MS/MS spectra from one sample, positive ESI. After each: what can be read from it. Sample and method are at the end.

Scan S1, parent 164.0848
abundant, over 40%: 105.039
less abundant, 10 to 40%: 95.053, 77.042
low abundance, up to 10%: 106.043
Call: Tentative formulas, best first: C5H14N3OS+ (score 0.39, explains 74%). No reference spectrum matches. RT 4.4 min.

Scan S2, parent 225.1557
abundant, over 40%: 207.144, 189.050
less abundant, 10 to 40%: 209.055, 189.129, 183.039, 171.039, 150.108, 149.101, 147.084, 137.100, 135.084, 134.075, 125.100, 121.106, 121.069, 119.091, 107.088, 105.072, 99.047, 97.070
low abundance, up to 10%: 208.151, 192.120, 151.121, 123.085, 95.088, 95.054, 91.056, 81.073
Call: Mass differences fit H2O to 207.144. No confident formula. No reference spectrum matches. RT 3.5 min.

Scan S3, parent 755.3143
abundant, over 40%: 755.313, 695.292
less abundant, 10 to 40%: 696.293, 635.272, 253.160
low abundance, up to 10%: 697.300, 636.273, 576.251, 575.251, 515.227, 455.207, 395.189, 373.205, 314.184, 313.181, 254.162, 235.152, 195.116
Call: Best ion formula, uncertain: C34H52NaO17+. RT 5.5 min.

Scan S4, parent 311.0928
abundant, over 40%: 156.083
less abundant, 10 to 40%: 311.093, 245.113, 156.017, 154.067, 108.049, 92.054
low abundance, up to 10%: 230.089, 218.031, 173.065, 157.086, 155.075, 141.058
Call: No confident formula. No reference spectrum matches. RT 3.9 min.

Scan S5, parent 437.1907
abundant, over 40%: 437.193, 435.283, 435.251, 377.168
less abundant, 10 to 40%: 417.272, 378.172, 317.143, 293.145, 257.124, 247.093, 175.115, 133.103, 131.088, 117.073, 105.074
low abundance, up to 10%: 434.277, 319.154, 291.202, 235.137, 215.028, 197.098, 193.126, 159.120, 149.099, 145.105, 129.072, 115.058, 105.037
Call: Mass differences fit C2H4O2 to 377.168, C6H12O6 to 257.124. No confident formula. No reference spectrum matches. RT 4.7 min.

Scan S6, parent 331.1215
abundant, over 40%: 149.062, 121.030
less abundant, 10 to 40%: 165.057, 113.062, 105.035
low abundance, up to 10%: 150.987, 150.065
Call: C18H19O6+; most likely C18H18O6 as [M+H]+. No structure assigned. This scan alone may not settle the call. RT 5.2 min.
Annotated peaks: 105.035 = C7H5O+ | 113.062 = C6H9O2+ | 121.030 = C7H5O2+ | 149.062 = C9H9O2+ | 165.057 = C9H9O3+
Candidates for C18H18O6 [M+H]+, with the chance of each: O=C(OCCOCCOC(=O)c1ccc(O)cc1)c1ccccc1 (in silico) 0.14 | O=C(OCCOCCOC(=O)c1ccccc1O)c1ccccc1 (in silico) 0.05 | none of these 0.81

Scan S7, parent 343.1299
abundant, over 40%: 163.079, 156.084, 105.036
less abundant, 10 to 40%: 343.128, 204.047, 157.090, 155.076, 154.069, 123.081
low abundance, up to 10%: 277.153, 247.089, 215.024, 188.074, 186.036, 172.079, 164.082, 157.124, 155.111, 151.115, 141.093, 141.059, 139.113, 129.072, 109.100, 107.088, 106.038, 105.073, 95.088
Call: Best ion formula, uncertain: C13H24N2NaO5S+. This spectrum alone may not be enough to confirm it. RT 5.0 min.
Annotated peaks: 105.036 = C4H9OS+ | 105.073 = C5H13S+ | 123.081 = C8H11O+ | 139.113 = C9H15O+ | 154.069 = C8H12NS+ | 157.124 = C9H17O2+ | 163.079 = C7H15O2S+ | 204.047 = C11H10NOS+ | 277.153 = C13H22N2NaO3+ loss of H2O2S | 343.128 = C13H24N2NaO5S+ (precursor)

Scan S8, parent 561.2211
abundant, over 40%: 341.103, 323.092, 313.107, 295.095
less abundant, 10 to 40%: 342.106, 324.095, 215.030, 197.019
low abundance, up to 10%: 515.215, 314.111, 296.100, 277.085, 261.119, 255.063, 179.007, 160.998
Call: Tentative formulas, best first: C31H33N2O8+ (score 0.15, explains 98%). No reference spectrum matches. RT 4.6 min.

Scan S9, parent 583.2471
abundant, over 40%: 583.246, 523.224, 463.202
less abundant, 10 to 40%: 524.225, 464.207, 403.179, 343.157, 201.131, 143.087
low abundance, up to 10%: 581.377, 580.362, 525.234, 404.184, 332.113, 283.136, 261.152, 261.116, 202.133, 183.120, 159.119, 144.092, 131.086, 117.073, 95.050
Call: Mass differences fit C2H4O2 to 523.224, C6H12O6 to 403.179. No confident formula. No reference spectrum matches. RT 5.0 min.

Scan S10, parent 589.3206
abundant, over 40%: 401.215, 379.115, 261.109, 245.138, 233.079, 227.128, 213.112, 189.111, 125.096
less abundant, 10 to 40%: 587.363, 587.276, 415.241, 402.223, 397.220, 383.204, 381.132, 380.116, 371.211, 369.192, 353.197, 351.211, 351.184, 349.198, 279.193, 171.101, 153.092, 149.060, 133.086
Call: Best ion formula, uncertain: C29H49O12+. RT 5.7 min.
Annotated peaks: 125.096 = C8H13O+ | 133.086 = C6H13O3+ | 149.060 = C9H9O2+ | 153.092 = C9H13O2+ | 171.101 = C9H15O3+ | 189.111 = C9H17O4+ | 213.112 = C11H17O4+ | 227.128 = C12H19O4+ | 233.079 = C13H13O4+ | 245.138 = C12H21O5+ | 279.193 = C17H27O3+ | 349.198 = C20H29O5+ | 351.184 = C19H27O6+ | 353.197 = C19H29O6+ | 369.192 = C19H29O7+ | 371.211 = C19H31O7+ | 383.204 = C20H31O7+ | 397.220 = C21H33O7+ | 401.215 = C20H33O8+

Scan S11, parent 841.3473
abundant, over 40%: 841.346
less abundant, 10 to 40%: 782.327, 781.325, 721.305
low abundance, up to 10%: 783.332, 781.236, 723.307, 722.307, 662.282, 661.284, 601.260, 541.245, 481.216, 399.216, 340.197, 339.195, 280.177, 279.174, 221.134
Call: Mass differences fit C2H4O2 to 781.325, C6H12O6 to 661.284. No confident formula. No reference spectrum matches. RT 5.7 min.

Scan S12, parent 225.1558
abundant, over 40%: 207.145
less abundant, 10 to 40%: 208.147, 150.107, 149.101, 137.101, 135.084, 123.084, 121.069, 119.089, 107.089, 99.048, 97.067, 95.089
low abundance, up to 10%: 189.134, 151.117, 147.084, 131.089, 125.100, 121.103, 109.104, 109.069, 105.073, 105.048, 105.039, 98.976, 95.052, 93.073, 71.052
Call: Mass differences fit H2O to 207.145. No confident formula. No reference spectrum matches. RT 3.6 min.

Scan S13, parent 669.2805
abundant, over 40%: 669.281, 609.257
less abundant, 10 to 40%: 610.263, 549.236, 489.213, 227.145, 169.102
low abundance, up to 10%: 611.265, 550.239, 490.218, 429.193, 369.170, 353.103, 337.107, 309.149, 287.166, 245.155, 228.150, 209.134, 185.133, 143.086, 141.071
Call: Best ion formula, uncertain: C30H46NaO15+. RT 5.3 min.
Annotated peaks: 141.071 = C11H9+ | 143.086 = C11H11+ | 169.102 = C13H13+ | 185.133 = C14H17+ | 209.134 = C16H17+ | 227.145 = C16H19O+ | 245.155 = C16H21O2+ | 287.166 = C18H23O3+ | 369.170 = C20H26NaO5+ | 489.213 = C24H34NaO9+ | 669.281 = C30H46NaO15+ (precursor)

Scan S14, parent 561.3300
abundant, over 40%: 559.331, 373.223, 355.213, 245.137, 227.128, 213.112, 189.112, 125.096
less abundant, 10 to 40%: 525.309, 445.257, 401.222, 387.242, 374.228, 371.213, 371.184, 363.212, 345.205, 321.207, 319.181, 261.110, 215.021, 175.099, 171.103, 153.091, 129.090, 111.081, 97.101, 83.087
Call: Best ion formula, uncertain: C28H49O11+. RT 5.5 min.
Annotated peaks: 83.087 = C6H11+ | 97.101 = C7H13+ | 111.081 = C7H11O+ | 125.096 = C8H13O+ | 129.090 = C7H13O2+ | 153.091 = C9H13O2+ | 171.103 = C9H15O3+ | 175.099 = C8H15O4+ | 189.112 = C9H17O4+ | 213.112 = C11H17O4+ | 215.021 = C8H7O7+ | 227.128 = C12H19O4+ | 245.137 = C12H21O5+ | 261.110 = C15H17O4+ | 321.207 = C19H29O4+ | 355.213 = C19H31O6+ | 373.223 = C19H33O7+ | 387.242 = C20H35O7+ | 401.222 = C20H33O8+ | 445.257 = C26H37O6+ | 525.309 = C28H45O9+ loss of 2 H2O

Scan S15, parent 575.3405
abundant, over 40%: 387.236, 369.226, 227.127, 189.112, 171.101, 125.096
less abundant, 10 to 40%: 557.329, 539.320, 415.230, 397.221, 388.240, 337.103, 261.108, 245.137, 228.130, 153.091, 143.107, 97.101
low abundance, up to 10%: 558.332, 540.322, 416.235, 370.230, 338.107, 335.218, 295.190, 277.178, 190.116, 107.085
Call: Best ion formula, uncertain: C29H51O11+. RT 5.7 min.
Annotated peaks: 97.101 = C7H13+ | 107.085 = C8H11+ | 125.096 = C8H13O+ | 143.107 = C8H15O2+ | 153.091 = C9H13O2+ | 171.101 = C9H15O3+ | 189.112 = C9H17O4+ | 227.127 = C12H19O4+ | 245.137 = C12H21O5+ | 277.178 = C17H25O3+ | 295.190 = C17H27O4+ | 369.226 = C20H33O6+ | 387.236 = C20H35O7+ | 397.221 = C21H33O7+ | 415.230 = C21H35O8+ | 539.320 = C29H47O9+ loss of 2 H2O | 557.329 = C29H49O10+ loss of H2O

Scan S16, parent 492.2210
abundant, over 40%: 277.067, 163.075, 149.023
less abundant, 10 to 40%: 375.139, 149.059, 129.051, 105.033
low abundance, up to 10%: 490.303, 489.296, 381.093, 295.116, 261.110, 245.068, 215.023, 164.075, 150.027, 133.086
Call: C25H34NO9+; most likely C25H30O9 as [M+NH4]+. No structure assigned. Class: Benzene and substituted derivatives. This ion alone may not settle the call. RT 5.7 min.
Annotated peaks: 105.033 = C7H5O+ | 133.086 = C6H13O3+ | 149.023 = C8H5O3+ | 149.059 = C9H9O2+ | 163.075 = C10H11O2+ | 245.068 = C10H13O7+ | 261.110 = C15H17O4+ | 295.116 = C15H19O6+

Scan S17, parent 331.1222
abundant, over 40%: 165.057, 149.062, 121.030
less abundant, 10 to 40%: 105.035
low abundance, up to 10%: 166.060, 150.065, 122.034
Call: C18H19O6+; most likely C18H18O6 as [M+H]+. No structure assigned. This scan alone may not settle the call. RT 5.2 min.
Annotated peaks: 105.035 = C7H5O+ | 121.030 = C7H5O2+ | 149.062 = C9H9O2+ | 165.057 = C9H9O3+
Candidates for C18H18O6 [M+H]+, with the chance of each: O=C(OCCOCCOC(=O)c1ccc(O)cc1)c1ccccc1 (in silico) 0.14 | O=C(OCCOCCOC(=O)c1ccccc1O)c1ccccc1 (in silico) 0.05 | none of these 0.81

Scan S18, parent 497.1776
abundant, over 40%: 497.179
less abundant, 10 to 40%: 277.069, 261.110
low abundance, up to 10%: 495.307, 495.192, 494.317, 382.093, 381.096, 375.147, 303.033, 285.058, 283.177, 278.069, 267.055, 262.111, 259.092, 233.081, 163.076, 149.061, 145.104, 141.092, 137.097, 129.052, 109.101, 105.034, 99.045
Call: C25H30NaO9+; most likely C25H30O9 as [M+Na]+. No structure assigned. This scan alone may not settle the call. RT 5.6 min.
Annotated peaks: 99.045 = C5H7O2+ | 105.034 = C7H5O+ | 129.052 = C4H10NaO3+ | 137.097 = C9H13O+ | 141.092 = C8H13O2+ | 149.061 = C9H9O2+ | 163.076 = C10H11O2+ | 259.092 = C13H16NaO4+ | 375.147 = C20H23O7+ | 381.096 = C19H18NaO7+ | 497.179 = C25H30NaO9+ (precursor)

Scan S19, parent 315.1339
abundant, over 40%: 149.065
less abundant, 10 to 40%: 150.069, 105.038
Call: Best ion formula, uncertain: C17H19N2O4+. This scan alone may not settle the call. Much of the strong signal is not assigned to this ion. RT 4.4 min.

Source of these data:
Source: Homo sapiens
Acquired on: maXis
Preparation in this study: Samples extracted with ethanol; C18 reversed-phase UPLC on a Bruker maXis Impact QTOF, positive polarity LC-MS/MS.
Method: C18 RP-UPLC maXis Impact positive mode
Material: oral cavity swab
Clinical group: healthy late preterm infant
